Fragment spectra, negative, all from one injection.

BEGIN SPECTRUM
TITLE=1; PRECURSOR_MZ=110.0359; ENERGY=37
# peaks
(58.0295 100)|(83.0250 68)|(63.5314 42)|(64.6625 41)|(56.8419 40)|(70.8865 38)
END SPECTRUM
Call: Ion C4H4N3O-, likely [M-H]- of C4H5N3O; structure open. Retention 14.5 min.

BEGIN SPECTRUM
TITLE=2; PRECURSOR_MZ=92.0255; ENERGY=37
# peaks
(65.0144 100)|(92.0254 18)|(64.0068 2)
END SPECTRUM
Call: The ion is C4H2N3-. Class: Organonitrogen compounds. Possibly formed in the source. Confidence 1.00. Retention 14.6 min.
Fragment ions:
- m/z 65.0144 C3HN2-
- m/z 92.0254 C4H2N3- precursor

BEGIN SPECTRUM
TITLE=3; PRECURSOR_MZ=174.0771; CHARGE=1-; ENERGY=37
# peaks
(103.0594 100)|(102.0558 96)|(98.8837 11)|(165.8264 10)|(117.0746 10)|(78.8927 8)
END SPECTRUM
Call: Ion C7H12NO4-, likely [M-H]- of C7H13NO4; structure open. Some main peaks are unassigned, so the spectrum may be mixed. Retention 14.6 min.

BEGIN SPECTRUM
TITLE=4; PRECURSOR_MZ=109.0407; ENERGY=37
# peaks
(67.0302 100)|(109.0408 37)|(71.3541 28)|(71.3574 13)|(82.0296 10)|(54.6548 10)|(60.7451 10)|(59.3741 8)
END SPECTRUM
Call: Ion C5H5N2O-, likely [M-H]- of C5H6N2O; structure open. Confidence 0.98. Retention 14.7 min.
Fragment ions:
- m/z 67.0302 C3H3N2-
- m/z 82.0296 C4H4NO-
- m/z 109.0408 C5H5N2O- precursor
Candidates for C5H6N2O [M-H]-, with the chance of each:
- N-[(Z)-2-cyanoethenyl]acetamide, CC(=O)NC=CC#N (31%)
- N-(1-cyanoethenyl)acetamide, C=C(C#N)NC(C)=O (12%)
- 1-Acetylimidazole, CC(=O)n1ccnc1 (4%)
- not listed (53%)

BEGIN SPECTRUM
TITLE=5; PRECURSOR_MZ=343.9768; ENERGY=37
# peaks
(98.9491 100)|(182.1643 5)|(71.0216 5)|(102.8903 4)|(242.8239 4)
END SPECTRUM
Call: Reads as inorganic or metal-containing ion. Confidence 0.65. Retention 14.7 min.

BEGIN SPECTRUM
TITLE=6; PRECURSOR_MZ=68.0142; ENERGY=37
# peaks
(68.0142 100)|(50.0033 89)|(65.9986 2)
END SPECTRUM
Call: The ion is C3H2NO-. Possibly formed in the source. Confidence 0.98. Retention 14.7 min.
Fragment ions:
- m/z 50.0033 C3N-
- m/z 68.0142 C3H2NO- precursor

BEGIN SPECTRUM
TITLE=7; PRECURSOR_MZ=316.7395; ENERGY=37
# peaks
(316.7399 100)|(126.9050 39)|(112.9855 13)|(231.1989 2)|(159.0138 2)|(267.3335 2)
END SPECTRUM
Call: Reads as inorganic or metal-containing ion. Confidence 0.65. Retention 14.8 min.

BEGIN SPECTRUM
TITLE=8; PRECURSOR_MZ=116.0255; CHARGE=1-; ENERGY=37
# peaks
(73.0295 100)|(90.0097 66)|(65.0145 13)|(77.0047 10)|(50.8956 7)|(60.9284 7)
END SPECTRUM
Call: Tentative composition C6H2N3-. Some main peaks are unassigned, so the spectrum may be mixed. The spectrum may be mixed. Retention 14.9 min.

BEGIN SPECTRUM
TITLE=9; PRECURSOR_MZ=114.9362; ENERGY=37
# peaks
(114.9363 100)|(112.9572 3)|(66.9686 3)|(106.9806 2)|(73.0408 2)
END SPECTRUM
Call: Reads as inorganic or metal-containing ion. Confidence 0.65. Retention 14.9 min.

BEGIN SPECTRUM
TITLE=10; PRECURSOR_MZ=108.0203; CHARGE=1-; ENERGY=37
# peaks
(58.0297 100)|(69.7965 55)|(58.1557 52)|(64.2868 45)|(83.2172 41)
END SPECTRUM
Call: The ion is C4H2N3O-. A better scan would help confirm this. Some main peaks are unassigned, so the spectrum may be mixed. Retention 14.9 min.

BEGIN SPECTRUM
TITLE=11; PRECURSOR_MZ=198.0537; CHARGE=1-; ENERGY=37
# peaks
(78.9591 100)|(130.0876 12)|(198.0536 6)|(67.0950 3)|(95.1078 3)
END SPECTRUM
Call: Ion C5H13NO5P-, likely [M-H]- of C5H14NO5P; structure open. Class: Organic phosphoric acids and derivatives. Confidence 0.89. Retention 15.0 min.
Fragment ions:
- m/z 78.9591 O3P-
- m/z 198.0536 C5H13NO5P- precursor

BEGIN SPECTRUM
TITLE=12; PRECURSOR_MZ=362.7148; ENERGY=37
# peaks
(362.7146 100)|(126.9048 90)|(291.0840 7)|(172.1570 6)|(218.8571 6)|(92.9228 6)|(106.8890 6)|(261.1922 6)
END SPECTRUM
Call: Reads as inorganic or metal-containing ion. Confidence 0.65. Retention 15.0 min.

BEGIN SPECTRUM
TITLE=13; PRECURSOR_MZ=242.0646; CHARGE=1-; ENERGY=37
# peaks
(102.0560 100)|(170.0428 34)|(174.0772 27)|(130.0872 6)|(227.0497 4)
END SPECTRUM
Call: Ion C8H13NNaO6-, likely [M-H+HCOONa]- of C7H13NO4; structure open. Class: Carboxylic acids and derivatives. This ion alone may not settle the call. Confidence 0.85. Retention 15.1 min.
Fragment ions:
- m/z 102.0560 C4H8NO2-
- m/z 130.0872 C6H12NO2-
- m/z 170.0428 C5H9NNaO4-
- m/z 174.0772 C7H12NO4-

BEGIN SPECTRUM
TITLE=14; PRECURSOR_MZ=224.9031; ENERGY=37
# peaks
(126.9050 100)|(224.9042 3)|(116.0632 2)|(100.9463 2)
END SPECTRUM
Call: Reads as inorganic or metal-containing ion. Confidence 0.65. Retention 15.1 min.

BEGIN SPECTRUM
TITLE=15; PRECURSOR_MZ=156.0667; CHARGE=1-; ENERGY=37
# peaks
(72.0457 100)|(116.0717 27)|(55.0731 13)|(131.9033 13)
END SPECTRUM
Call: Ion C7H10NO3-, likely [M-H]- of C7H11NO3; structure open. Confidence 0.84. Retention 15.2 min.
Fragment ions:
- m/z 72.0457 C3H6NO-

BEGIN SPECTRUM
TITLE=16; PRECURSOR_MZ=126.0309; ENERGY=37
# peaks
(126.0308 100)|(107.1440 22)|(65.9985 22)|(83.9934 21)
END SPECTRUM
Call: Ion C4H4N3O2-, likely [M-H]- of C4H5N3O2; structure open. The spectrum may be mixed. Retention 15.2 min.

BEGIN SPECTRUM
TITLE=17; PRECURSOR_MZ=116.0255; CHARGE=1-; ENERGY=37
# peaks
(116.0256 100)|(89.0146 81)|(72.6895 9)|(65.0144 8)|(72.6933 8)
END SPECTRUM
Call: Ion C6H2N3-, likely [M-H]- of C6H3N3; structure open. Confidence 0.99. The spectrum may be mixed. Retention 15.2 min.
Candidates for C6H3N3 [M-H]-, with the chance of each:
- prop-1-ene-1,1,3-tricarbonitrile, N#CCC=C(C#N)C#N (6%)
- 1H-pyrrole-3,4-dicarbonitrile, N#Cc1c[nH]cc1C#N (3%)
- 1H-pyrrole-2,3-dicarbonitrile, N#Cc1cc[nH]c1C#N (3%)
- not listed (88%)

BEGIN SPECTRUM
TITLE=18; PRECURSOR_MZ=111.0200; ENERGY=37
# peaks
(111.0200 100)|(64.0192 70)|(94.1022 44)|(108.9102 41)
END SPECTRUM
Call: The ion is C4H3N2O2-. Retention 15.2 min.

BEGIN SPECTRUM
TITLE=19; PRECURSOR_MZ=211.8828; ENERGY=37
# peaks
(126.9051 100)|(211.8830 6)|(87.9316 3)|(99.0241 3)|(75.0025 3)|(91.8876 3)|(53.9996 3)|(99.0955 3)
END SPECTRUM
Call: Reads as inorganic or metal-containing ion. Confidence 0.65. Retention 15.3 min.

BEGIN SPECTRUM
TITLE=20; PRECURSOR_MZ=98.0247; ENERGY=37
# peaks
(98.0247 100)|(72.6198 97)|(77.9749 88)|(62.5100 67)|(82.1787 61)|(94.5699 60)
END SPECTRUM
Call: Tentative composition C4H4NO2-. Possibly formed in the source. Some main peaks are unassigned, so the spectrum may be mixed. Retention 15.3 min.

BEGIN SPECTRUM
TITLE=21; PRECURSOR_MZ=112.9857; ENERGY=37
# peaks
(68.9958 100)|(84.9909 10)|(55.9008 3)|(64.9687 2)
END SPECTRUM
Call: Tentative composition C2F3O2-. Possibly formed in the source. Confidence 0.89. Retention 15.3 min.
Fragment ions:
- m/z 68.9958 CF3-
- m/z 84.9909 CF3O-

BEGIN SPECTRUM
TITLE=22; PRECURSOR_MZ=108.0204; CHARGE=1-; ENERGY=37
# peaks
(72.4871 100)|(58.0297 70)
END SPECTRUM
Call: The ion is C4H2N3O-. A better scan would help confirm this. Some main peaks are unassigned, so the spectrum may be mixed. Retention 15.3 min.

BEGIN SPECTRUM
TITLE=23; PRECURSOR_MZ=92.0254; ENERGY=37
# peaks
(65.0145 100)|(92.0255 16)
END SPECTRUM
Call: Ion C4H2N3-, likely [M-H]- of C4H3N3; structure open. Class: Organonitrogen compounds. Confidence 0.99. Retention 15.4 min.
Fragment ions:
- m/z 65.0145 C3HN2-
- m/z 92.0255 C4H2N3- precursor
Candidates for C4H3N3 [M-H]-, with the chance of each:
- 2-(aminomethylidene)propanedinitrile, N#CC(C#N)=CN (29%)
- 2-aminobut-2-enedinitrile, N#CC=C(N)C#N (5%)
- 1H-pyrazole-4-carbonitrile, N#Cc1cn[nH]c1 (4%)
- not listed (62%)

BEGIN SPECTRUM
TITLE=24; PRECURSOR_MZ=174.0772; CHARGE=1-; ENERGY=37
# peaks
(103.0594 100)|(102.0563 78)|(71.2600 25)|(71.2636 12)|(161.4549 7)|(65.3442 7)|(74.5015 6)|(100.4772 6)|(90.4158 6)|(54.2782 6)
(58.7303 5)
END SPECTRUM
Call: Ion C7H12NO4-, likely [M-H]- of C7H13NO4; structure open. Some main peaks are unassigned, so the spectrum may be mixed. Retention 15.5 min.

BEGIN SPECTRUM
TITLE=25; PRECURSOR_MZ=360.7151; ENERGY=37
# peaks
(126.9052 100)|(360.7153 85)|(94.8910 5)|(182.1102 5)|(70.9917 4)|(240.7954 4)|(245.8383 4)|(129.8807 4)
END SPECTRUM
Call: Reads as inorganic or metal-containing ion. Confidence 0.65. Retention 15.5 min.

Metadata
Sample origin: Mus musculus
Instrument: Thermo Q Exactive Plus Orbitrap
This injection: time: 60 min after glutamine; material: primary hepatocytes; genotype: GLS2 knockout; treatment: 5 mM glutamine resupply after glutamine-free medium; chromatography: Other; HILICpak VT50 2D column (150 mm x 2.0 mm, 5 µm particle size, Shodex, Japan)
Data set: GLS2KO vs WT mouse hepatocytes
